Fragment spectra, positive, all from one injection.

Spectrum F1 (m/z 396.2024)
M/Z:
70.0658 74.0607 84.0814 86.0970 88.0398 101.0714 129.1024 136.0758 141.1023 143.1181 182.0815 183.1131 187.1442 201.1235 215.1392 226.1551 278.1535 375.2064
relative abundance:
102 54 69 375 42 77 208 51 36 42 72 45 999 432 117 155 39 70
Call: Small ions: 101.0714 C4H9N2O+, 86.0970 C5H12N+, 84.0814 C5H10N+, 74.0607 C3H8NO+, 70.0658 C4H8N+. Often a marker: 86.0970 (leucine or isoleucine immonium); isomers are possible. Formula: undetermined. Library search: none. RT 512 s.

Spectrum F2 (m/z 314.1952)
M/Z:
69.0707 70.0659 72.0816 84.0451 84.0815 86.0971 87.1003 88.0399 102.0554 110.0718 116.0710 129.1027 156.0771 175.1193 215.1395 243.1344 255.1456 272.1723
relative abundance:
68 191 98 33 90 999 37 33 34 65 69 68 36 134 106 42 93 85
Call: Small ions: 116.0710 C5H10NO2+, 110.0718 C5H8N3+, 86.0971 C5H12N+, 84.0815 C5H10N+, 72.0816 C4H10N+, 70.0659 C4H8N+, 69.0707 C5H9+. Often a marker: 86.0971 (leucine or isoleucine immonium), 70.0659 (proline immonium); isomers are possible. Formula: undetermined. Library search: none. RT 504 s.

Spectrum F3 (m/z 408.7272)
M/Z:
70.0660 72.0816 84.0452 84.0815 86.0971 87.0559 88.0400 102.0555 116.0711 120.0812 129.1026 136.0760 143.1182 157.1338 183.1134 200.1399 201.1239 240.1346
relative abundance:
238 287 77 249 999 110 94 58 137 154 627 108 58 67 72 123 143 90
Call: Small ions: 120.0812 C8H10N+, 116.0711 C5H10NO2+, 102.0555 C4H8NO2+, 88.0400 C3H6NO2+, 87.0559 C3H7N2O+, 86.0971 C5H12N+, 84.0815 C5H10N+, 84.0452 C4H6NO+, 72.0816 C4H10N+, 70.0660 C4H8N+. Often a marker: 120.0812 (phenylalanine immonium), 84.0815 (lysine or pipecolate immonium), 70.0660 (proline immonium); isomers are possible. Formula: undetermined. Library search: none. RT 500 s.

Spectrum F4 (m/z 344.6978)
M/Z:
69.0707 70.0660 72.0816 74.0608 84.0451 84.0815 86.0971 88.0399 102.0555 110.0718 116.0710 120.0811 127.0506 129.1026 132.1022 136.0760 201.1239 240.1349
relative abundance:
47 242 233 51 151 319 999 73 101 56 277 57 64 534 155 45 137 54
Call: Small ions: 127.0506 C5H7N2O2+, 120.0811 C8H10N+, 116.0710 C5H10NO2+, 110.0718 C5H8N3+, 102.0555 C4H8NO2+, 88.0399 C3H6NO2+, 86.0971 C5H12N+, 84.0815 C5H10N+, 84.0451 C4H6NO+, 74.0608 C3H8NO+, 72.0816 C4H10N+, 70.0660 C4H8N+. Often a marker: 86.0971 (leucine or isoleucine immonium), 84.0815 (lysine or pipecolate immonium), 84.0451 (glutamate or glutamine fragment); isomers are possible. Formula: undetermined. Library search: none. RT 505 s.

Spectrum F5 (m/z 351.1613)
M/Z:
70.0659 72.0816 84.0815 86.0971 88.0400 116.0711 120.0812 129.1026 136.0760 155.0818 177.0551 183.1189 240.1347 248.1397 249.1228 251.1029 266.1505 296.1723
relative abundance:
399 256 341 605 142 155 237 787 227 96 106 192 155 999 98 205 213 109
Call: Small ions: 120.0812 C8H10N+, 116.0711 C5H10NO2+, 88.0400 C3H6NO2+, 86.0971 C5H12N+, 84.0815 C5H10N+, 72.0816 C4H10N+, 70.0659 C4H8N+. Often a marker: 120.0812 (phenylalanine immonium), 86.0971 (leucine or isoleucine immonium), 84.0815 (lysine or pipecolate immonium); isomers are possible. Formula: undetermined. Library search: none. RT 509 s.

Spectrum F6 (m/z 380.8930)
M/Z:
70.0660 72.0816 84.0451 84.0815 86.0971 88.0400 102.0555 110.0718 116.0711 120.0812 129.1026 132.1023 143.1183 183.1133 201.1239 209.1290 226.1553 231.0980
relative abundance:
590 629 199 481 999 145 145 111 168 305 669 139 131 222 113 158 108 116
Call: Small ions: 120.0812 C8H10N+, 116.0711 C5H10NO2+, 102.0555 C4H8NO2+, 88.0400 C3H6NO2+, 86.0971 C5H12N+, 84.0815 C5H10N+, 84.0451 C4H6NO+, 72.0816 C4H10N+, 70.0660 C4H8N+. Often a marker: 120.0812 (phenylalanine immonium), 86.0971 (leucine or isoleucine immonium), 84.0815 (lysine or pipecolate immonium); isomers are possible. Formula: undetermined. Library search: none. RT 488 s.

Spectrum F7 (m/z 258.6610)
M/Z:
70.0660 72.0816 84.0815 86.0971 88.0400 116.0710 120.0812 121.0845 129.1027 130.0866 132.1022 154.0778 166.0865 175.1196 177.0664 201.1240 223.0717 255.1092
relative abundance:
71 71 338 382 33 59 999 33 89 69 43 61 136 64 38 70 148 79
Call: Formula: undetermined. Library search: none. RT 493 s.

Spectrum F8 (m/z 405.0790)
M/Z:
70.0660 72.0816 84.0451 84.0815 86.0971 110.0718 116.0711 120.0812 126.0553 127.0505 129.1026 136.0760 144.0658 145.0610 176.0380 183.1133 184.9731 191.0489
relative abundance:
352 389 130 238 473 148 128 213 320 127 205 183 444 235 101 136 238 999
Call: Small ions: 145.0610 C5H9N2O3+, 144.0658 C6H10NO3+, 127.0505 C5H7N2O2+, 120.0812 C8H10N+, 116.0711 C5H10NO2+, 110.0718 C5H8N3+, 86.0971 C5H12N+, 84.0815 C5H10N+, 84.0451 C4H6NO+, 72.0816 C4H10N+, 70.0660 C4H8N+. Often a marker: 120.0812 (phenylalanine immonium), 86.0971 (leucine or isoleucine immonium), 84.0815 (lysine or pipecolate immonium); isomers are possible. Tentative formulas, best first: C15H13N6O8+ (score 0.22, explains 96%); C15H21N2O7S2+ (score 0.14, explains 96%). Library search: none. RT 493 s.

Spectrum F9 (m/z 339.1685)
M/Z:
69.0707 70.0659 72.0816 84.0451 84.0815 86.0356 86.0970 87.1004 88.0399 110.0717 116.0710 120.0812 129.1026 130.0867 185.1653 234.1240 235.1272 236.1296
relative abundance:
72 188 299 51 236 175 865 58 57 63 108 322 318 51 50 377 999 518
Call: Small ions: 120.0812 C8H10N+, 116.0710 C5H10NO2+, 110.0717 C5H8N3+, 88.0399 C3H6NO2+, 86.0970 C5H12N+, 84.0815 C5H10N+, 84.0451 C4H6NO+, 72.0816 C4H10N+, 70.0659 C4H8N+, 69.0707 C5H9+. Often a marker: 120.0812 (phenylalanine immonium), 86.0970 (leucine or isoleucine immonium), 84.0815 (lysine or pipecolate immonium); isomers are possible. Formula: undetermined. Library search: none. RT 491 s.

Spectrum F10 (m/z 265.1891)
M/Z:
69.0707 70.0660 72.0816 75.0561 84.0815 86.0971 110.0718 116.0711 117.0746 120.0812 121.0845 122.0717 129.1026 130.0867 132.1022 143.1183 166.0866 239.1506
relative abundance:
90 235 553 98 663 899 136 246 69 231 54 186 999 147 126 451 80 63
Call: Small ions: 116.0711 C5H10NO2+, 86.0971 C5H12N+, 84.0815 C5H10N+, 75.0561 C2H7N2O+, 72.0816 C4H10N+, 70.0660 C4H8N+, 69.0707 C5H9+. Often a marker: 86.0971 (leucine or isoleucine immonium), 84.0815 (lysine or pipecolate immonium), 70.0660 (proline immonium); isomers are possible. Formula: undetermined. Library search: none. RT 518 s.

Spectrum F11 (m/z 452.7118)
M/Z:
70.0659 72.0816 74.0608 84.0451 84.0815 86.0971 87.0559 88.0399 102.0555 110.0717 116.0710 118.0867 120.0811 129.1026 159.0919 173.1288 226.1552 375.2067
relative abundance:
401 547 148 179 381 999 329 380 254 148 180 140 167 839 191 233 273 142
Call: Small ions: 159.0919 C10H11N2+, 120.0811 C8H10N+, 118.0867 C5H12NO2+, 116.0710 C5H10NO2+, 110.0717 C5H8N3+, 102.0555 C4H8NO2+, 88.0399 C3H6NO2+, 87.0559 C3H7N2O+, 86.0971 C5H12N+, 84.0815 C5H10N+, 84.0451 C4H6NO+, 74.0608 C3H8NO+, 72.0816 C4H10N+, 70.0659 C4H8N+. Often a marker: 159.0919 (tryptophan immonium), 120.0811 (phenylalanine immonium), 84.0815 (lysine or pipecolate immonium); isomers are possible. Formula: undetermined. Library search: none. RT 499 s.

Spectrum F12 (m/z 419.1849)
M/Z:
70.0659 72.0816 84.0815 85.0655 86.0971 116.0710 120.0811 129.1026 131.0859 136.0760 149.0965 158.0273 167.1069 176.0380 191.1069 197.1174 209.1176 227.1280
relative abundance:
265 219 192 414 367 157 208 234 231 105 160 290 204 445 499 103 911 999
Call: Tentative formulas, best first: C18H31N2O7S+ (score 0.68, explains 100%). Top candidate: [M+H]+ of C18H30N2O7S. Under C18H31N2O7S+: fragments: 227.1280 C12H19O4+, 209.1176 C12H17O3+, 197.1174 C11H17O3+, 191.1069 C12H15O2+, 176.0380 C6H10NO3S+, 167.1069 C10H15O2+, 158.0273 C6H8NO2S+, 149.0965 C10H13O+, 136.0760 C8H10NO+, 131.0859 C10H11+, 129.1026 C6H13N2O+, 120.0811 C8H10N+, 116.0710 C5H10NO2+, 86.0971 C5H12N+, 85.0655 C5H9O+, 84.0815 C5H10N+, 72.0816 C4H10N+, 70.0659 C4H8N+. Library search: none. RT 492 s.

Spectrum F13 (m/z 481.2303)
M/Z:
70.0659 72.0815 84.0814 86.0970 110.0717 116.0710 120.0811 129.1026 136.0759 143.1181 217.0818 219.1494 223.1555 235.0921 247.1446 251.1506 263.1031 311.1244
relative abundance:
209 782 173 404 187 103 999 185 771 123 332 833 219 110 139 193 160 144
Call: Small ions: 120.0811 C8H10N+, 116.0710 C5H10NO2+, 110.0717 C5H8N3+, 86.0970 C5H12N+, 84.0814 C5H10N+, 72.0815 C4H10N+, 70.0659 C4H8N+. Often a marker: 120.0811 (phenylalanine immonium), 110.0717 (histidine immonium), 86.0970 (leucine or isoleucine immonium); isomers are possible. Tentative formulas, best first: C22H33N4O8+ (score 0.10, explains 97%). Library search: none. RT 511 s.

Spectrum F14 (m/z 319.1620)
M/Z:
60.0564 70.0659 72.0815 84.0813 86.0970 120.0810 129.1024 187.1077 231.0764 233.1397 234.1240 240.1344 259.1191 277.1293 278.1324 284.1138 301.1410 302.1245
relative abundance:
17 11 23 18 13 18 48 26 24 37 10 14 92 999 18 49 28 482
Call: Tentative formulas, best first: C12H23N4O6+ (score 0.32, explains 89%). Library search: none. RT 490 s.

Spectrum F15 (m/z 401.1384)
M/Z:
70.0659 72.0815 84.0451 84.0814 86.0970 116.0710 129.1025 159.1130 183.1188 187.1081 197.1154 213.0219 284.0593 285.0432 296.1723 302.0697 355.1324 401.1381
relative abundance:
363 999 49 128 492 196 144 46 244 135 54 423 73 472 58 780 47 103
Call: Small ions: 116.0710 C5H10NO2+, 86.0970 C5H12N+, 84.0814 C5H10N+, 72.0815 C4H10N+, 70.0659 C4H8N+. Often a marker: 86.0970 (leucine or isoleucine immonium), 70.0659 (proline immonium); isomers are possible. Formula: undetermined. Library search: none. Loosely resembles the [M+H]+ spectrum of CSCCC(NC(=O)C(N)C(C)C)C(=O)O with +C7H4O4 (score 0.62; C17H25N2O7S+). RT 508 s.

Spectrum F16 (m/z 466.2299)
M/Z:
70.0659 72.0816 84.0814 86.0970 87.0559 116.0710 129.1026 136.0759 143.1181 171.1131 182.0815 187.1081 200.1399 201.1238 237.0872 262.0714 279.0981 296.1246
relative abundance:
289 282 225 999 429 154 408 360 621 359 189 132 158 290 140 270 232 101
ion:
[C4H8N+] [C4H10N+] [C5H10N+] [C5H12N+] [C3H7N2O+] [C5H10NO2+] [C6H13N2O+] [C8H10NO+] [C7H15N2O+] [C8H15N2O2+] [C9H12NO3+] [C8H15N2O3+] [C9H18N3O2+] [C9H17N2O3+] [C11H13N2O4+] [C13H12NO5+] [C13H15N2O5+] [C13H18N3O5+]
Call: Ion C21H32N5O7+, likely [M+H]+ of C21H31N5O7; structure open. RT 518 s.

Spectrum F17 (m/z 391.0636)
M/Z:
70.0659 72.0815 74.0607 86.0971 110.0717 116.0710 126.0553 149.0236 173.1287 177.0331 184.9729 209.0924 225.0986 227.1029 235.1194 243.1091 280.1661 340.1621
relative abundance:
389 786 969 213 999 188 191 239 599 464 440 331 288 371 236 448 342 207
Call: Small ions: 116.0710 C5H10NO2+, 110.0717 C5H8N3+, 86.0971 C5H12N+, 74.0607 C3H8NO+, 72.0815 C4H10N+, 70.0659 C4H8N+. Often a marker: 110.0717 (histidine immonium), 86.0971 (leucine or isoleucine immonium), 70.0659 (proline immonium); isomers are possible. Formula: undetermined. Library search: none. RT 499 s.

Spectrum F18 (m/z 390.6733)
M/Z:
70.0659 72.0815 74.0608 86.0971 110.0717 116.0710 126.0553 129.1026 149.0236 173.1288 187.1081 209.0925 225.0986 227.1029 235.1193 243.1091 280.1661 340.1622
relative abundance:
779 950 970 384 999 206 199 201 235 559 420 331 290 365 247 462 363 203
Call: Small ions: 116.0710 C5H10NO2+, 110.0717 C5H8N3+, 86.0971 C5H12N+, 74.0608 C3H8NO+, 72.0815 C4H10N+, 70.0659 C4H8N+. Often a marker: 110.0717 (histidine immonium), 86.0971 (leucine or isoleucine immonium), 70.0659 (proline immonium); isomers are possible. Formula: undetermined. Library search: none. RT 514 s.

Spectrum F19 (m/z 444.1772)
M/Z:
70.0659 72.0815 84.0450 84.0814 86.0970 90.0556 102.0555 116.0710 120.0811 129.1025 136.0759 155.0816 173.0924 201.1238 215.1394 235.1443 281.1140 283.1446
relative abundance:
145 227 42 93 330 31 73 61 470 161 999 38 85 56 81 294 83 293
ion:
[C4H8N+] [C4H10N+] [C4H6NO+] [C5H10N+] [C5H12N+] - [C4H8NO2+] [C5H10NO2+] [C8H10N+] [C6H13N2O+] [C8H10NO+] - [C7H13N2O3+] [C9H17N2O3+] [C10H19N2O3+] [C13H19N2O2+] [C13H17N2O5+] [C17H19N2O2+]
Call: Likely Tyr-Phe-Asp, NC(Cc1ccc(O)cc1)C(=O)NC(Cc1ccccc1)C(=O)NC(CC(=O)O)C(=O)O or a close isomer (C22H25N3O7, [M+H]+). RT 517 s.
Structure candidates for C22H25N3O7 [M+H]+, most likely first: 0.70 Tyr-Phe-Asp, NC(Cc1ccc(O)cc1)C(=O)NC(Cc1ccccc1)C(=O)NC(CC(=O)O)C(=O)O | 0.30 none of these

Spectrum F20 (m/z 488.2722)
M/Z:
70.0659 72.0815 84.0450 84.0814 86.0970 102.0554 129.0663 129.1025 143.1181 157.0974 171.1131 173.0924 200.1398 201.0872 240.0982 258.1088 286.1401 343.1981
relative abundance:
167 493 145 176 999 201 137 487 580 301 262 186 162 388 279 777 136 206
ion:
[C4H8N+] [C4H10N+] [C4H6NO+] [C5H10N+] [C5H12N+] [C4H8NO2+] [C5H9N2O2+] [C6H13N2O+] [C7H15N2O+] [C7H13N2O2+] [C8H15N2O2+] [C7H13N2O3+] [C9H18N3O2+] [C8H13N2O4+] [C10H14N3O4+] [C10H16N3O5+] [C12H20N3O5+] [C15H27N4O5+]
Call: Ion C21H38N5O8+, likely [M+H]+ of C21H37N5O8; structure open. A better scan would help confirm this. RT 516 s.

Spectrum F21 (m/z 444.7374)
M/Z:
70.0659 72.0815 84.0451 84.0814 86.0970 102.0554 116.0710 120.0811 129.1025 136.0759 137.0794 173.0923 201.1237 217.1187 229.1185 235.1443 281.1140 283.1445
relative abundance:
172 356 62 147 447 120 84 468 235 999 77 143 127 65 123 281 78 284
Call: Small ions: 173.0923 C7H13N2O3+, 120.0811 C8H10N+, 116.0710 C5H10NO2+, 102.0554 C4H8NO2+, 86.0970 C5H12N+, 84.0814 C5H10N+, 84.0451 C4H6NO+, 72.0815 C4H10N+, 70.0659 C4H8N+. Often a marker: 120.0811 (phenylalanine immonium), 86.0970 (leucine or isoleucine immonium), 70.0659 (proline immonium); isomers are possible. Formula: undetermined. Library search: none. RT 518 s.

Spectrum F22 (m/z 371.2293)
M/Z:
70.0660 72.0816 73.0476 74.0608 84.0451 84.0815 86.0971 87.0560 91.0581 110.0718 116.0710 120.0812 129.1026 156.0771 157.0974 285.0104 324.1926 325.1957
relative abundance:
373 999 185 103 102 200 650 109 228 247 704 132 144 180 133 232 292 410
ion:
[C4H8N+] [C4H10N+] - [C3H8NO+] [C4H6NO+] [C5H10N+] [C5H12N+] [C3H7N2O+] - [C5H8N3+] [C5H10NO2+] [C8H10N+] [C6H13N2O+] [C6H10N3O2+] [C7H13N2O2+] - [C16H26N3O4+ (loss of CH5NO)] -
Call: Best ion formula, uncertain: C17H31N4O5+. RT 505 s.

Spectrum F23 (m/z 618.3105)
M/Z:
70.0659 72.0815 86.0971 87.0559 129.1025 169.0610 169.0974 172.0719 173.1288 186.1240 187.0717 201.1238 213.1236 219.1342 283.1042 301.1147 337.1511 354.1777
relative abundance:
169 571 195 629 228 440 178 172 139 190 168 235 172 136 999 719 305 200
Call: Small ions: 172.0719 C6H10N3O3+, 169.0610 C7H9N2O3+, 87.0559 C3H7N2O+, 86.0971 C5H12N+, 72.0815 C4H10N+, 70.0659 C4H8N+. Often a marker: 86.0971 (leucine or isoleucine immonium), 70.0659 (proline immonium); isomers are possible. Formula: undetermined. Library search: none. RT 488 s.

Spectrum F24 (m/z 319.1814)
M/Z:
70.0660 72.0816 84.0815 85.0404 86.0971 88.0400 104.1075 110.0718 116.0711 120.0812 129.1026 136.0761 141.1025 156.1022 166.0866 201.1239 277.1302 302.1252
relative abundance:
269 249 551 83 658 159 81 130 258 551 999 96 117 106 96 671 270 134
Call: Small ions: 120.0812 C8H10N+, 116.0711 C5H10NO2+, 110.0718 C5H8N3+, 104.1075 C5H14NO+, 88.0400 C3H6NO2+, 86.0971 C5H12N+, 85.0404 C3H5N2O+, 84.0815 C5H10N+, 72.0816 C4H10N+, 70.0660 C4H8N+. Often a marker: 120.0812 (phenylalanine immonium), 84.0815 (lysine or pipecolate immonium), 70.0660 (proline immonium); isomers are possible. Formula: undetermined. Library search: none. RT 510 s.

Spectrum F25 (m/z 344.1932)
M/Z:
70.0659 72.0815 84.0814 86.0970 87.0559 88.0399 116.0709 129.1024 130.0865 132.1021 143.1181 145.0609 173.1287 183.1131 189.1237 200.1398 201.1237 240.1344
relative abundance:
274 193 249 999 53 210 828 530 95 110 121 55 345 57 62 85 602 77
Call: Small ions: 145.0609 C5H9N2O3+, 116.0709 C5H10NO2+, 88.0399 C3H6NO2+, 87.0559 C3H7N2O+, 86.0970 C5H12N+, 84.0814 C5H10N+, 72.0815 C4H10N+, 70.0659 C4H8N+. Often a marker: 86.0970 (leucine or isoleucine immonium), 84.0814 (lysine or pipecolate immonium), 70.0659 (proline immonium); isomers are possible. Tentative formulas, best first: C14H26N5O5+ (score 0.28, explains 97%). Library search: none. RT 519 s.

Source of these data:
Species: Mus musculus
Mass spectrometer: Q-Exactive
Study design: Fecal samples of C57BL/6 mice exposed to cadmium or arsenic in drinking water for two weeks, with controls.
Material: feces
Medium: drinking water
Strain: C57BL/6
Time: 2 weeks exposure
Method: nanoLC Q-Exactive positive DDA
Project: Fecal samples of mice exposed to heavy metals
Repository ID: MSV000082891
